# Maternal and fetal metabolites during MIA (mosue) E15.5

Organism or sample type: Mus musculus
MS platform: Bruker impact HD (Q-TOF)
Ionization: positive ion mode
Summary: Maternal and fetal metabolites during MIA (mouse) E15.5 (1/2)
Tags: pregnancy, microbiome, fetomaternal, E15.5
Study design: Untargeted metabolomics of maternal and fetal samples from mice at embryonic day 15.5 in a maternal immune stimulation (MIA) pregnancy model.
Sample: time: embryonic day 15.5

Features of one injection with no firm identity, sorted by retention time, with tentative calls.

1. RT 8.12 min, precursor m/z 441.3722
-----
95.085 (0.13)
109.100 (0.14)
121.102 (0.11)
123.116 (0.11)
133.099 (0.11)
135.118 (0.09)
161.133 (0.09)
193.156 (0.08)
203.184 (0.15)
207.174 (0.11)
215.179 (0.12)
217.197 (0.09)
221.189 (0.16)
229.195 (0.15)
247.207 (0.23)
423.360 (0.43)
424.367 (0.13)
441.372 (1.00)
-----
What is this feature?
Ion formula C30H49O2+; adduct and structure open. This scan alone may not settle the call.

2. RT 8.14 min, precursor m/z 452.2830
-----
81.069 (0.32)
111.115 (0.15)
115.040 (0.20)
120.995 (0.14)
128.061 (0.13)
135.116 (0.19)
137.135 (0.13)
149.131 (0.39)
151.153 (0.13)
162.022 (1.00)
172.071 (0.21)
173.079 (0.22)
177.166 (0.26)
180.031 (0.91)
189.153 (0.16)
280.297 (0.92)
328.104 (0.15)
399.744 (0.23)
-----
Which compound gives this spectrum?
Best ion formula, uncertain: C25H42NO4S+.

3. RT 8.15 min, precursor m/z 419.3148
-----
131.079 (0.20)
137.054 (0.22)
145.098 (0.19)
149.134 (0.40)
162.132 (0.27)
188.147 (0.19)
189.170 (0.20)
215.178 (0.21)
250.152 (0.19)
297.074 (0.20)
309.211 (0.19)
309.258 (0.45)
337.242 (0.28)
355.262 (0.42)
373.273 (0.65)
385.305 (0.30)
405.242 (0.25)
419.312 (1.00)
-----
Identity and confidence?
Losses from the precursor: C2H6O to 373.273.

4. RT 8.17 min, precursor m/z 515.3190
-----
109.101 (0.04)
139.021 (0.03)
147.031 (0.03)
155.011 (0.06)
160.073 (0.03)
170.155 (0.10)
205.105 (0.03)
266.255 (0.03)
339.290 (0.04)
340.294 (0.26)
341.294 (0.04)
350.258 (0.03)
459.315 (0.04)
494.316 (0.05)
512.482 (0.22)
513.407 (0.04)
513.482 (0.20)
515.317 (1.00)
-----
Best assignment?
Small ions: 109.101 C8H13+.

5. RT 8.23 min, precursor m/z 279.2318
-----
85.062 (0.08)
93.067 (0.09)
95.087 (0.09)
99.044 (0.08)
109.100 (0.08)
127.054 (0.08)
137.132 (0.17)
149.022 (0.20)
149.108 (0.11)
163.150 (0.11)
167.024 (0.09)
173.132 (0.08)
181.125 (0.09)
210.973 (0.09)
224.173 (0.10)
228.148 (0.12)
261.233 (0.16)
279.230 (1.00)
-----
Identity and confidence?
Best ion formula, uncertain: C18H31O2+.

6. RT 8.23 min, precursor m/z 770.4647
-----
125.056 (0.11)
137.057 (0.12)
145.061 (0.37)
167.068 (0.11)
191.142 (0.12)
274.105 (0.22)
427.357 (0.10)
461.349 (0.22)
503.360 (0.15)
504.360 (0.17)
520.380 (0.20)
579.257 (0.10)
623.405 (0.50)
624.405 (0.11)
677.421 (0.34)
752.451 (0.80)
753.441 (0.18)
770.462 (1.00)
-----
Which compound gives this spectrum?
Losses from the precursor: C6H10O4 to 624.405. Small ions: 145.061 C5H9N2O3+.

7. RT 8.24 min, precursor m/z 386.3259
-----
75.044 (0.03)
97.102 (0.04)
101.060 (0.04) = C5H9O2+
117.055 (1.00) = C5H9O3+
118.060 (0.08)
119.061 (0.04)
135.117 (0.04) = C10H15+
146.082 (0.08)
147.085 (0.08)
215.166 (0.04)
284.932 (0.04)
315.296 (0.05)
339.299 (0.09)
343.701 (0.03)
351.306 (0.04)
369.317 (0.09)
384.335 (0.08)
386.326 (0.75) = C22H44NO4+ (precursor)
-----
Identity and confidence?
Best ion formula, uncertain: C22H44NO4+. Confidence 0.86.

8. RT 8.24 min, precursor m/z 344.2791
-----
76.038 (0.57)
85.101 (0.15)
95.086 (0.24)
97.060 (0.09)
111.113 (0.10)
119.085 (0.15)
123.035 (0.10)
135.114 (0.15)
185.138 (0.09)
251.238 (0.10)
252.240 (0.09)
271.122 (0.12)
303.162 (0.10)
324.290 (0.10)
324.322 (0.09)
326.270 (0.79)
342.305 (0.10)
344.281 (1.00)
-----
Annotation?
Small ions: 95.086 C7H11+, 85.101 C6H13+.
